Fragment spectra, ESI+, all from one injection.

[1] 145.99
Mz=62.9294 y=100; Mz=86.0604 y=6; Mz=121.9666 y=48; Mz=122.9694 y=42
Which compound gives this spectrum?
Reads as inorganic or metal-containing ion. Eluted at 387 s.

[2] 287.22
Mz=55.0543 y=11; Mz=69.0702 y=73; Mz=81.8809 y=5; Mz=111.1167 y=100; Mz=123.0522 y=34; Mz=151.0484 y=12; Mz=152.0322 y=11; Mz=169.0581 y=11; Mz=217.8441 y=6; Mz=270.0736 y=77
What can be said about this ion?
Fragments with one fitting formula: 111.1167 C8H15+, 69.0702 C5H9+, 55.0543 C4H7+. Eluted at 388 s.

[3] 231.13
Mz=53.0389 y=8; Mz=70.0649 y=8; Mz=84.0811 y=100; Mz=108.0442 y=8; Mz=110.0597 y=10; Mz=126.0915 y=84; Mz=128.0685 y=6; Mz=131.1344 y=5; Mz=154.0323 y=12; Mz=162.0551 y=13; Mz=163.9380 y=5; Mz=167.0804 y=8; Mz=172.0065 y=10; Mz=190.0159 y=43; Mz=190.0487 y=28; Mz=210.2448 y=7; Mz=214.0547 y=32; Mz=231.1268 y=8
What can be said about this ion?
Unknown. Eluted at 388 s.

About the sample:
Species: Homo sapiens
Acquired on: Q Exactive
Clinical group: resistant hypertension patients
Material: urine
Smoking: NonSmoker
Extract: chloroform/methanol/water (1:3:1)
Method: pHILIC, Q Exactive, positive mode MS/MS
Study: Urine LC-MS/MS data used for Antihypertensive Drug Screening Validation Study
